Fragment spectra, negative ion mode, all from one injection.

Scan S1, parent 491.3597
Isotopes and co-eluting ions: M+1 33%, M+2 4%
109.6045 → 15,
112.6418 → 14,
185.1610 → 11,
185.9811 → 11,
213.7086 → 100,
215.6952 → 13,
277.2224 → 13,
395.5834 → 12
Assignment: Best ion formula, uncertain: C26H51O8-. This scan alone may not settle the call. Much of the strong signal is not assigned to this ion. tR 12.0 min. Energy setting: 30.

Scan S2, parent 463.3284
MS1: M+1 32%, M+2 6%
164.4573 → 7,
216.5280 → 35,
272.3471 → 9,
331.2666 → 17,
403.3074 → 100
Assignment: The ion is C24H47O8-. This scan alone may not settle the call. tR 12.0 min. Energy setting: 30.
Chance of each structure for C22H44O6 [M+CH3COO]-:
  2-hexadecoxy-6-(hydroxymethyl)oxane-3,4,5-triol, CCCCCCCCCCCCCCCCOC1OC(CO)C(O)C(O)C1O (0.18)
  something else (0.82)
Peaks:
  403.3074: C22H43O6- loss of C2H4O2

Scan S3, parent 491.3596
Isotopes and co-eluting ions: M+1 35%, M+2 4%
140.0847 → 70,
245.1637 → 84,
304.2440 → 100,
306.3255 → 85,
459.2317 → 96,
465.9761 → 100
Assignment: Best ion formula, uncertain: C26H51O8-. This scan alone may not settle the call. Much of the strong signal is not assigned to this ion. tR 12.1 min. Energy setting: 30.

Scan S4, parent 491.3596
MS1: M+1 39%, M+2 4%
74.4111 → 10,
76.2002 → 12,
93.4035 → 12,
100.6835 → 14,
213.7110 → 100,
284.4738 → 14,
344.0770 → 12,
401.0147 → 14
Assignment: Best ion formula, uncertain: C26H51O8-. This scan alone may not settle the call. Much of the strong signal is not assigned to this ion. tR 12.1 min. Energy setting: 30.

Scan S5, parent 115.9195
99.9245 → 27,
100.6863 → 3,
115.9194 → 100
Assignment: Reads as inorganic or metal-containing ion. This scan alone may not settle the call. tR 12.1 min. Energy setting: 30.

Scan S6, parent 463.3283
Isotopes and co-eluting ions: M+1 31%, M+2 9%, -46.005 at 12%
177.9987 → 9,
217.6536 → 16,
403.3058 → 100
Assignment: The ion is C24H47O8-. This scan alone may not settle the call. tR 12.1 min. Energy setting: 30.
Peaks:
  403.3058: C22H43O6- loss of C2H4O2

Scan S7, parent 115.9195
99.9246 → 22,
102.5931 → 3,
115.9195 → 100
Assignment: Reads as inorganic or metal-containing ion. This scan alone may not settle the call. tR 12.2 min. Energy setting: 30.

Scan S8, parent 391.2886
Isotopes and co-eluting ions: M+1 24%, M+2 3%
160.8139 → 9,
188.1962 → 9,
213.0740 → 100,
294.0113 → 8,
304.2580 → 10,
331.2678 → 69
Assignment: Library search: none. Formula candidates: C21H43O4S- (score 0.19, explains 60%). Losses from the precursor: C2H4O2 to 331.2678. tR 12.2 min. Energy setting: 30.

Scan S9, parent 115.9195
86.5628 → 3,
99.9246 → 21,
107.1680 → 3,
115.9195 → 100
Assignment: Reads as inorganic or metal-containing ion. This scan alone may not settle the call. tR 12.2 min. Energy setting: 30.

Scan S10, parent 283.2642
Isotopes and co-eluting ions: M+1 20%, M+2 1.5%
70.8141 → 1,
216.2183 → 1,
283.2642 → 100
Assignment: Best ion formula, uncertain: C18H35O2-. Possibly formed in the source. tR 12.4 min. Energy setting: 30.

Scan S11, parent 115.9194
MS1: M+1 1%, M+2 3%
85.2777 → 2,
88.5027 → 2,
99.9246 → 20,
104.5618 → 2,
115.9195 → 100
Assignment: Reads as inorganic or metal-containing ion. This scan alone may not settle the call. tR 12.4 min. Energy setting: 30.

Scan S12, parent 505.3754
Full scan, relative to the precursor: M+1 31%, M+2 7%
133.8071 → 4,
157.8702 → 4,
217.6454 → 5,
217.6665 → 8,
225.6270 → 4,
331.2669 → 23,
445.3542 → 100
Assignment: Best ion formula, uncertain: C27H53O8-. tR 12.4 min. Energy setting: 30.
Peaks:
  445.3542: C25H49O6- loss of C2H4O2

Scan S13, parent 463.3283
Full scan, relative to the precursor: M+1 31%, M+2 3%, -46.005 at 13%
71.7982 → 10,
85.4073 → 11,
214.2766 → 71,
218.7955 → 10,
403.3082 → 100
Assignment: Best ion formula, uncertain: C24H47O8-. This scan alone may not settle the call. tR 12.6 min. Energy setting: 30.

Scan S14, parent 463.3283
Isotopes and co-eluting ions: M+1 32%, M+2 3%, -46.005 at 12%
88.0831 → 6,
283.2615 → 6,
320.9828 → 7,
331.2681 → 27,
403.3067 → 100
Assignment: The ion is C24H47O8-. This scan alone may not settle the call. tR 12.6 min. Energy setting: 30.
Peaks:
  403.3067: C22H43O6- loss of C2H4O2

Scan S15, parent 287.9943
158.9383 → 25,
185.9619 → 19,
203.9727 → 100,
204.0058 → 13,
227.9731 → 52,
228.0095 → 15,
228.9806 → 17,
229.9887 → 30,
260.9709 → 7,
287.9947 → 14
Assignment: Reads as inorganic or metal-containing ion. The spectrum may be mixed. tR 12.6 min. Energy setting: 30.

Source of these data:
Organism: Homo sapiens
Mass spectrometer: Thermo Q Exactive HF hybrid Orbitrap
Sample metadata: time: 6 days; treatment: fatty acid supplementation; genotype: HADHA mutant; method: reversed phase C18, negative mode; material: iPSC-derived cardiomyocytes; mass range: lowmz
Title: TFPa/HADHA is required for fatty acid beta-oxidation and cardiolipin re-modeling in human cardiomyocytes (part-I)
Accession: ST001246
